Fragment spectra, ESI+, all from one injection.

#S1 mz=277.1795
75.9253:4
78.0228:4
80.9482:25
82.9451:12
90.9768:42
91.0545:4 (C7H7+ (loss of C10H18O3))
100.9653:5
135.1170:6 (C10H15+ (loss of C7H10O3))
147.0442:8 (C9H7O2+ (loss of C8H18O))
165.0547:25 (C9H9O3+ (loss of C8H16))
203.1061:6 (C13H15O2+ (loss of C4H10O))
213.9416:8
221.1177:11 (C13H17O3+ (loss of C4H8))
229.9051:5
235.1695:100 (C15H23O2+ (loss of C2H2O))
236.1729:12
277.1800:94 (C17H25O3+ (precursor))
Result: Tentative composition C17H25O3+. Confidence 0.86. Elutes at 2.3 min.
Possible structures for C17H24O3 [M+H]+ (probability): 5% (6-tert-butyl-2,2,4-trimethyl-3H-1-benzofuran-5-yl) acetate, CC(=O)Oc1c(C(C)(C)C)cc2c(c1C)CC(C)(C)O2 | 4% 1-(4-hexoxy-2-hydroxy-5-prop-2-enylphenyl)ethanone, C=CCc1cc(C(C)=O)c(O)cc1OCCCCCC | 3% (2,6-ditert-butyl-4-formylphenyl) acetate, CC(=O)Oc1c(C(C)(C)C)cc(C=O)cc1C(C)(C)C | 88% none of these

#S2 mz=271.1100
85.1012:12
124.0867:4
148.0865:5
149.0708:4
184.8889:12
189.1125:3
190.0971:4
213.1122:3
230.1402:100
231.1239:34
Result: No confident match or formula. Elutes at 2.6 min.

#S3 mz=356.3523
81.0700:25 (C6H9+)
83.0856:32 (C6H11+)
95.0854:28 (C7H11+)
97.0647:10 (C6H9O+)
97.1012:33 (C7H13+)
100.0757:10 (C5H10NO+)
107.0855:10 (C8H11+)
109.1013:14 (C8H13+)
111.0805:10 (C7H11O+)
111.1172:19 (C8H15+)
114.0913:10 (C6H12NO+)
115.9643:20
121.1010:13 (C9H13+)
123.1167:11 (C9H15+)
135.1165:17 (C10H15+)
149.1324:16 (C11H17+)
303.3036:22 (C22H39+ (loss of 2 H2O + NH3))
308.8995:16
321.3147:30 (C22H41O+ (loss of H2O + NH3))
322.3170:9
338.3415:100 (C22H44NO+ (loss of H2O))
339.3455:32
Result: Likely formula C22H45NO2 ([M+H]+, ion C22H46NO2+). Class: Fatty Acyls. Confidence 0.88. Elutes at 2.6 min.

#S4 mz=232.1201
83.0606:35 (C4H7N2+ (loss of C7H7N3O))
87.9771:36
90.9767:13
104.0083:69
105.0037:12
107.0603:23 (C6H7N2+ (loss of C5H7N3O))
124.0869:14 (C6H10N3+ (loss of C5H4N2O))
130.0248:11
147.0142:18
148.0869:52 (C8H10N3+ (loss of C3H4N2O))
149.0713:51 (C8H9N2O+ (loss of C3H5N3))
149.0817:10 (C7H9N4+ (loss of C4H5NO))
150.0661:100 (C7H8N3O+ (loss of C4H6N2))
162.9980:18
173.0307:10
174.1031:14 (C10H12N3+ (loss of CH2N2O))
184.8888:28
189.1137:22 (C10H13N4+ (loss of HNCO))
190.0966:58 (C10H12N3O+ (loss of CH2N2))
191.0912:23
191.1295:11
232.1188:69 (C11H14N5O+ (precursor))
Result: Tentative composition C11H14N5O+. The call may need more than this one scan. Confidence 0.69. Elutes at 2.8 min.

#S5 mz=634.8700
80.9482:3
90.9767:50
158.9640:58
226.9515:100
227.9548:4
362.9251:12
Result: Likely inorganic or metal-containing ion. Confidence 0.80. Elutes at 2.8 min.

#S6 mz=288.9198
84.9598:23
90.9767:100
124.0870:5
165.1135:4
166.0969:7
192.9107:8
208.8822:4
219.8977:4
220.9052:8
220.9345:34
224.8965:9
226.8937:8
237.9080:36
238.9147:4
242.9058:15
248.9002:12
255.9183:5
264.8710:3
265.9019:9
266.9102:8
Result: Likely inorganic or metal-containing ion. Confidence 0.80. Elutes at 3.2 min.

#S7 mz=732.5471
77.9582:4
115.0756:8 (C6H11O2+)
117.0910:100 (C6H13O2+)
128.9531:5
175.1329:21 (C9H19O3+)
184.9408:5
378.3009:7 (C23H40NO3+)
476.1909:5
669.4994:7
Result: Likely PPG (12), CC(O)COC(C)COC(C)COC(C)COC(C)COC(C)COC(C)COC(C)COC(C)COC(C)COC(C)COC(C)CO or a close isomer (C36H74O13, [M+NH4]+). Class: Organooxygen compounds. Confidence 0.90. Elutes at 5.1 min.
Possible structures for C36H74O13 [M+NH4]+ (probability): 42% PPG (12), CC(O)COC(C)COC(C)COC(C)COC(C)COC(C)COC(C)COC(C)COC(C)COC(C)COC(C)COC(C)CO | 58% none of these

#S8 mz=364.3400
85.1013:20 (C6H13+)
89.0598:100
133.0858:30
149.0236:5
151.0965:99 (C6H15O4+)
184.8901:4
347.3163:15 (C20H43O4+ (loss of NH3))
Result: Tentatively 2-[2-(2-tetradecoxyethoxy)ethoxy]ethanol, CCCCCCCCCCCCCCOCCOCCOCCO or a related isomer (C20H42O4, [M+NH4]+). Class: Organooxygen compounds. Confidence 0.53. Elutes at 5.7 min.
Possible structures for C20H42O4 [M+NH4]+ (probability): 36% 2-[2-(2-tetradecoxyethoxy)ethoxy]ethanol, CCCCCCCCCCCCCCOCCOCCOCCO | 64% none of these

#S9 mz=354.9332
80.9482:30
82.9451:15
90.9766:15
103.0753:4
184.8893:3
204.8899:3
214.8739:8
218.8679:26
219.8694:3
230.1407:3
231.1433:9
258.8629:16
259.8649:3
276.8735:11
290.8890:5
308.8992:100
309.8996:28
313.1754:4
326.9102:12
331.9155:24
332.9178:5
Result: Likely inorganic or metal-containing ion. Confidence 0.80. Elutes at 5.9 min.

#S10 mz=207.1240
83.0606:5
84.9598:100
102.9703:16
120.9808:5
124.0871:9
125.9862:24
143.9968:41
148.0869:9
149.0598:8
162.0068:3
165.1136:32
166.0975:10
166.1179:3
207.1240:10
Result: Tentative composition C10H15N4O+. Another ion of the same compound would help confirm this. Some main peaks are unassigned, so the spectrum may be mixed. Elutes at 8.3 min.

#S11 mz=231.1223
82.0649:3 (C5H8N+ (loss of C7H7N3O))
83.0604:13 (C4H7N2+ (loss of C8H8N2O))
99.0074:10
100.0110:5
104.0454:3
107.0602:16 (C6H7N2+ (loss of C6H8N2O))
124.0867:5 (C6H10N3+ (loss of C6H5NO))
130.0247:23
146.0685:4
148.0868:30 (C8H10N3+ (loss of C4H5NO))
149.0716:26 (C8H9N2O+ (loss of C4H6N2))
150.0660:23 (C7H8N3O+ (loss of C5H7N))
162.9980:4
172.0870:3 (C10H10N3+ (loss of C2H5NO))
173.0304:14
174.1272:3
189.1131:14 (C10H13N4+ (loss of C2H2O))
190.0572:3
190.0967:29 (C10H12N3O+ (loss of C2H3N))
190.1336:3
213.1137:3 (C12H13N4+ (loss of H2O))
231.1231:100 (C12H15N4O+ (precursor))
Result: Tentative composition C12H15N4O+. A better scan would help confirm this. Confidence 0.67. Elutes at 8.7 min.

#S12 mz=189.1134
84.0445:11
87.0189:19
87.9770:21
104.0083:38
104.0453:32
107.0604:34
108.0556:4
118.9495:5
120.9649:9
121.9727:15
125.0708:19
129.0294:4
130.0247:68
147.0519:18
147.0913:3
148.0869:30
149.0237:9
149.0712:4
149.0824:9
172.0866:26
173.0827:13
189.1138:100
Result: Tentative composition C10H13N4+. Possibly formed in the source. Elutes at 8.9 min.

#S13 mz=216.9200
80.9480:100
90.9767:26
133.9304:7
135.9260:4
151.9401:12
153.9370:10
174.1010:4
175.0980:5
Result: Likely inorganic or metal-containing ion. Confidence 0.80. Elutes at 9.0 min.

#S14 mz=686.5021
80.0888:5
80.9479:8
85.1013:24 (C6H13+)
87.0442:6 (C4H7O2+)
89.0598:100 (C4H9O2+)
95.0747:5
106.0288:6
133.0862:44 (C6H13O3+)
177.1119:23 (C8H17O4+)
184.8887:8
205.1077:12 (C9H17O5+)
284.8125:10
536.7618:6
686.5067:10 (C34H72NO12+ (precursor))
Result: Tentative composition C34H72NO12+. Confidence 0.58. Elutes at 9.5 min.
Possible structures for C34H68O12 [M+NH4]+ (probability): 30% CCCCCCCCCCCCCOCCOCCOCCOCCOCCOCCOCCOCCOCCOCCC(=O)O | 9% CCCCCCCCCCCCCOCCOCCOCCOCCOCCOCCOCCOCCOCCOCC(=O)OC | 6% CCCCCCCCCCCCCC(=O)OCCOCCOCCOCCOCCOCCOCCOCCOCCOCCO | 55% none of these

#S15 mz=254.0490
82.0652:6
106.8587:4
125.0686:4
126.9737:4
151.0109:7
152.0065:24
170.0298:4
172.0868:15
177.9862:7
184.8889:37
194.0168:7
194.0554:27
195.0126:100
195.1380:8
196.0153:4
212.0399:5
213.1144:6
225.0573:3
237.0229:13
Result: Neutral losses: NH3 to 237.0229. Elutes at 9.6 min.

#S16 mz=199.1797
83.0856:9 (C6H11+ (loss of C5H12N2O))
85.0397:8 (C3H5N2O+ (loss of C8H18))
98.0605:7 (C5H8NO+ (loss of C6H15N))
100.0757:69 (C5H10NO+ (loss of C6H13N))
102.0912:5 (C5H12NO+ (loss of C6H11N))
107.0493:27 (C7H7O+ (loss of C4H16N2))
111.0557:6
117.1021:6 (C5H13N2O+ (loss of C6H10))
117.9592:7
132.9906:11
139.0867:9
140.0707:17
140.1065:6 (C8H14NO+ (loss of C3H9N))
141.1380:41 (C8H17N2+ (loss of C3H6O))
156.0768:9
157.0723:24
158.1539:100 (C9H20NO+ (loss of C2H3N))
159.1573:7
170.1777:59
180.0760:6
181.0648:10
199.1801:97 (C11H23N2O+ (precursor))
Result: Tentative composition C11H23N2O+. Confidence 0.79. Elutes at 9.7 min.

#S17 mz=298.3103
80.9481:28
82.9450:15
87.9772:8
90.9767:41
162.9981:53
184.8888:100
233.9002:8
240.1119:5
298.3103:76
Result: Tentative composition C19H40NO+. Some main peaks are unassigned, so the spectrum may be mixed. Elutes at 9.8 min.

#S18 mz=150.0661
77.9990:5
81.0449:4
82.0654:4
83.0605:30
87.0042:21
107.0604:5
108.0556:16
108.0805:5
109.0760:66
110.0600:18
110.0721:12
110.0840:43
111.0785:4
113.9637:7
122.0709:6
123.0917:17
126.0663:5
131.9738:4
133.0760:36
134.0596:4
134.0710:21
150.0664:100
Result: Tentative composition C7H8N3O+. Elutes at 9.8 min.

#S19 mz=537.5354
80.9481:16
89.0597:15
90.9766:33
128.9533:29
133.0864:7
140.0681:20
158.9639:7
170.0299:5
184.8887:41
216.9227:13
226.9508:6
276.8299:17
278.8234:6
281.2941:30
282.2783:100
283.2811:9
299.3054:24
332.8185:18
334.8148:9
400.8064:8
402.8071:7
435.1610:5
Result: Likely formula C34H68N2O2 ([M+H]+, ion C34H69N2O2+). Some main peaks are unassigned, so the spectrum may be mixed. Elutes at 9.8 min.

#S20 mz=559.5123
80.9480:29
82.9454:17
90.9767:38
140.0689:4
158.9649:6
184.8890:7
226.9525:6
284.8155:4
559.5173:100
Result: Likely inorganic or metal-containing ion. Confidence 0.80. Elutes at 9.9 min.

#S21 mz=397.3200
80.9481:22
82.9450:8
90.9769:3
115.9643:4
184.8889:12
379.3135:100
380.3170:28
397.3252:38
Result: Formula candidates: C26H41N2O+ (42% of fragment height). Elutes at 9.9 min.

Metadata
Instrument: Q Exactive
Run type: blank
Project: ONR MouseStudy
